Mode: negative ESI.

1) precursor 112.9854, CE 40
m/z 63.0881  1, 68.9957  100 CF3- (loss of CO2), 69.0343  3, 85.0294  3, 112.9852  4 C2F3O2- precursor
Which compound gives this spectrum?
[M-H]- of C2HF3O2; a weak lead is Trifluoroacetic acid, O=C(O)C(F)(F)F or something close to it. Class: Carboxylic acids and derivatives. Eluted at 4.0 min.
Candidates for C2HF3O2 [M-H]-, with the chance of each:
  Trifluoroacetic acid, O=C(O)C(F)(F)F (0.49)
  none of these (0.51)

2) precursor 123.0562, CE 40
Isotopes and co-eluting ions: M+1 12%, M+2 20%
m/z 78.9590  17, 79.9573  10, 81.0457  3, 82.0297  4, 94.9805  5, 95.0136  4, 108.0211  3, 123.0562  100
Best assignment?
Likely formula C6H8N2O ([M-H]-, ion C6H7N2O-). Eluted at 4.0 min.

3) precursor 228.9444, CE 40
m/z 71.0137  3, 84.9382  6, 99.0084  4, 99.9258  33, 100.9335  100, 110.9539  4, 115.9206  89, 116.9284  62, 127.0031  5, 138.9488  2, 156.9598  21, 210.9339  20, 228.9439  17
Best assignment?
Reads as inorganic or metal-containing ion. Eluted at 4.0 min.

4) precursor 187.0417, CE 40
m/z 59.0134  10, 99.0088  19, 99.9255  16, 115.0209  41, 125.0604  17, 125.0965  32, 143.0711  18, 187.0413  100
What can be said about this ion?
By mass alone: 125.0604 C7H9O2-, 99.0088 C4H3O3-, 59.0134 C2H3O2-. The spectrum may be mixed. Eluted at 3.9 min.

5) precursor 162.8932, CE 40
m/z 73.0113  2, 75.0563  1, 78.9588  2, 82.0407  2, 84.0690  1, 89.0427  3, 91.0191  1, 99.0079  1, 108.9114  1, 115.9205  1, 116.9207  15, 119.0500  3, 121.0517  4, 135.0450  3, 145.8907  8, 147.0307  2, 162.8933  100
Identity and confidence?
Unknown. Eluted at 3.9 min.

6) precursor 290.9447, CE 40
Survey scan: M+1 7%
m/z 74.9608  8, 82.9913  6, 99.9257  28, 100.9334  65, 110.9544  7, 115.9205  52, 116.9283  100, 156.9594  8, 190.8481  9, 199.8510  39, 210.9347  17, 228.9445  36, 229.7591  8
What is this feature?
Reads as inorganic or metal-containing ion. Eluted at 3.9 min.

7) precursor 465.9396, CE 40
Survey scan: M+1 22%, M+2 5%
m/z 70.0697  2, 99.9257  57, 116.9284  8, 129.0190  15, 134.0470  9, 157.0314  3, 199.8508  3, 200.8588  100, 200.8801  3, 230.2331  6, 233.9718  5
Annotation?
Reads as inorganic or metal-containing ion. Eluted at 4.0 min.

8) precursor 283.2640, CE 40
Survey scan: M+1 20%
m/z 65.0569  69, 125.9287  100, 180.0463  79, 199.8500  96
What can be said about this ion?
Ion formula C18H35O2-; adduct and structure open. Much of the strong signal is not assigned to this ion. Eluted at 3.9 min.

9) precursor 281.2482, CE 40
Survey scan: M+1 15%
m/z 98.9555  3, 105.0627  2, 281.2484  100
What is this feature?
Ion formula C18H33O2-; adduct and structure open. This scan alone may not settle the call. Eluted at 3.9 min.

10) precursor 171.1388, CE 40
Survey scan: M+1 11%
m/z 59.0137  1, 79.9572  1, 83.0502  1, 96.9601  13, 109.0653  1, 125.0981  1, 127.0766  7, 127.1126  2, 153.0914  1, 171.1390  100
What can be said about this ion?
Likely formula C10H20O2 ([M-H]-, ion C10H19O2-). Eluted at 4.0 min.

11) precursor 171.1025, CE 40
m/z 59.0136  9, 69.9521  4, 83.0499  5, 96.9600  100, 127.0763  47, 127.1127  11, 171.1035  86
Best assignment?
Tentative composition C9H15O3-. The spectrum may be mixed. Eluted at 4.0 min.

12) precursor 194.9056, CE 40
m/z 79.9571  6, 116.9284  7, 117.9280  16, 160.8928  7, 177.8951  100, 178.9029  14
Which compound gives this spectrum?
Reads as inorganic or metal-containing ion. Eluted at 3.9 min.

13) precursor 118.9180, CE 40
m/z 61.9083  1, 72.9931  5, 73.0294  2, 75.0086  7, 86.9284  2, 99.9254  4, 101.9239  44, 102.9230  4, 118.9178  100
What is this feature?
Reads as inorganic or metal-containing ion. The spectrum may be mixed. Eluted at 3.9 min.

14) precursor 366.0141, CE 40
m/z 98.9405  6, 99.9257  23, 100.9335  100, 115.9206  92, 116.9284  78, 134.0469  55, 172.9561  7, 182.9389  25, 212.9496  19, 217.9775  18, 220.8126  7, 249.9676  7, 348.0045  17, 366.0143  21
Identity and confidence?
Reads as inorganic or metal-containing ion. Eluted at 3.9 min.

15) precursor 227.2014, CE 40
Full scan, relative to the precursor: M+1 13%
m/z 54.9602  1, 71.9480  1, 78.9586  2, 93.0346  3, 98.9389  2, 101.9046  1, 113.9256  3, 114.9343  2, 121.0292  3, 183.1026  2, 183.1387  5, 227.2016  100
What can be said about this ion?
Likely formula C14H28O2 ([M-H]-, ion C14H27O2-). Eluted at 3.9 min.

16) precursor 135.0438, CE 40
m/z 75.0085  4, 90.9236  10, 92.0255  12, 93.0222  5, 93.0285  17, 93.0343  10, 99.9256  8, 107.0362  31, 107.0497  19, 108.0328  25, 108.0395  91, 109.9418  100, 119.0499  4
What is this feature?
By mass alone: 107.0497 C7H7O-, 107.0362 C4H3N4-, 93.0343 C6H5O-, 92.0255 C4H2N3-. The spectrum may be mixed. Eluted at 3.9 min.

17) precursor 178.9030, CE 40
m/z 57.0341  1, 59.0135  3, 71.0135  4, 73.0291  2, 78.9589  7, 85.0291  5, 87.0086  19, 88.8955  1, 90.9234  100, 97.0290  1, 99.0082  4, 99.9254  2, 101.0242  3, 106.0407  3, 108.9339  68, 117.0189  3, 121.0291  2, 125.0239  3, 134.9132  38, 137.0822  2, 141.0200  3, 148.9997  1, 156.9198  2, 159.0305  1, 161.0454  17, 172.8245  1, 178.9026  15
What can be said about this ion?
Reads as inorganic or metal-containing ion. This scan alone may not settle the call. Eluted at 3.9 min.

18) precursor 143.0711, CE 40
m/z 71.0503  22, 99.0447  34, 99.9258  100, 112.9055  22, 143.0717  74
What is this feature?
Ion formula C7H11O3-; adduct and structure open. The spectrum may be mixed. Eluted at 3.9 min.

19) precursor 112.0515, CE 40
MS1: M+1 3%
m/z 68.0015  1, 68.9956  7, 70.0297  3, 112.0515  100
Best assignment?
Ion formula C4H6N3O-; adduct and structure open. Eluted at 4.0 min.

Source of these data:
MS platform: Thermo Q Exactive HF-X Orbitrap
Study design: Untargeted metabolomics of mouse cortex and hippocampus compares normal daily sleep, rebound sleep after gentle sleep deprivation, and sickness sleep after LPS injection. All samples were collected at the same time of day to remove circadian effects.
Run type: pooled QC
Method: data-dependent MS/MS, negative mode
Run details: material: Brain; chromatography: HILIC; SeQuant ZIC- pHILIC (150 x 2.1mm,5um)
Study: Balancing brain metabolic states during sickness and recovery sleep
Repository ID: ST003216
